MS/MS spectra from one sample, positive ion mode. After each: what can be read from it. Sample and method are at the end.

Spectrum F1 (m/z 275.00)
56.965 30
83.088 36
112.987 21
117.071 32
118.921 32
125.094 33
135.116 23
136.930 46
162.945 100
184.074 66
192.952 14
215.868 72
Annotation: Reads as inorganic or metal-containing ion. A better scan would help confirm this. It comes off at 989 s.

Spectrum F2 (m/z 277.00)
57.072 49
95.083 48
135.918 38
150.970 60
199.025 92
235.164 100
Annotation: Reads as inorganic or metal-containing ion. A better scan would help confirm this. It comes off at 988 s.

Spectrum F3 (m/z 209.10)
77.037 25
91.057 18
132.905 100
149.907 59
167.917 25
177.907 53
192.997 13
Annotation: Reads as inorganic or metal-containing ion. It comes off at 989 s.

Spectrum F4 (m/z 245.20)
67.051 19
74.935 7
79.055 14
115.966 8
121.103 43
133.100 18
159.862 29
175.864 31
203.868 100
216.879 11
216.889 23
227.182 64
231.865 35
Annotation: Reads as inorganic or metal-containing ion. A better scan would help confirm this. It comes off at 989 s.

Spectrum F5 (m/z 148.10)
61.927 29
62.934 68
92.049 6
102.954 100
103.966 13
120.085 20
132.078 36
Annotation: Reads as inorganic or metal-containing ion. A better scan would help confirm this. It comes off at 988 s.

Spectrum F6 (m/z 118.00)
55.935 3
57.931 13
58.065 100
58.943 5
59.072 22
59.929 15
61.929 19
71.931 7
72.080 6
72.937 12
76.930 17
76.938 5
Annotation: Reads as inorganic or metal-containing ion. A better scan would help confirm this. It comes off at 988 s.

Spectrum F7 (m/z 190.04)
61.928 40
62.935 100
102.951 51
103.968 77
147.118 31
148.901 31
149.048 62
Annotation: Reads as inorganic or metal-containing ion. A better scan would help confirm this. It comes off at 990 s.

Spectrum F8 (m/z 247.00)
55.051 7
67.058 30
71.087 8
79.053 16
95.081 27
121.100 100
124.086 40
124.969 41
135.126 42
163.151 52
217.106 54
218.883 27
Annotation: Reads as inorganic or metal-containing ion. A better scan would help confirm this. It comes off at 989 s.

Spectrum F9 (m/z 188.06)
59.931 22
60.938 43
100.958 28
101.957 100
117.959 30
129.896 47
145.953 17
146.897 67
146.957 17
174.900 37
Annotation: Reads as inorganic or metal-containing ion. It comes off at 987 s.

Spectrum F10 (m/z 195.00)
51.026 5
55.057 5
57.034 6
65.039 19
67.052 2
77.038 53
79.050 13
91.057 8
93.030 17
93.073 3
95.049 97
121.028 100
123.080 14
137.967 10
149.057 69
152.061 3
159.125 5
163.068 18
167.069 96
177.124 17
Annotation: No annotation. It comes off at 989 s.

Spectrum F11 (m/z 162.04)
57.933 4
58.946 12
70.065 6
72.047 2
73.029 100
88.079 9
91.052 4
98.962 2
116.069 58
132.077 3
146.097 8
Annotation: By mass alone: 73.029 C3H5O2+. It comes off at 990 s.

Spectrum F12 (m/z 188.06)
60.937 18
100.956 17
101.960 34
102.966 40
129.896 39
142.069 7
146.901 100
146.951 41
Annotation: Reads as inorganic or metal-containing ion. It comes off at 990 s.

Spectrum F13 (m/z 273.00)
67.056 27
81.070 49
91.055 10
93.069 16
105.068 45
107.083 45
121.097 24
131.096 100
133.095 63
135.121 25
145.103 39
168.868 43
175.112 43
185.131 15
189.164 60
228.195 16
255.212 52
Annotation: Reads as inorganic or metal-containing ion. A better scan would help confirm this. It comes off at 989 s.

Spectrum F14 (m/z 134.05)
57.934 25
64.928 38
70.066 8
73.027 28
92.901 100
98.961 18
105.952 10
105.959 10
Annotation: Reads as inorganic or metal-containing ion. It comes off at 987 s.

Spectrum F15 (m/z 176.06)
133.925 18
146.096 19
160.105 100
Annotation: Reads as inorganic or metal-containing ion. A better scan would help confirm this. It comes off at 987 s.

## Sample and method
Organism: Mus musculus
MS platform: ABI Sciex 5600 TripleTOF
Genotype: Ahr heterozygous (Ahr+/-)
Treatment: none (chow diet)
Material: serum
This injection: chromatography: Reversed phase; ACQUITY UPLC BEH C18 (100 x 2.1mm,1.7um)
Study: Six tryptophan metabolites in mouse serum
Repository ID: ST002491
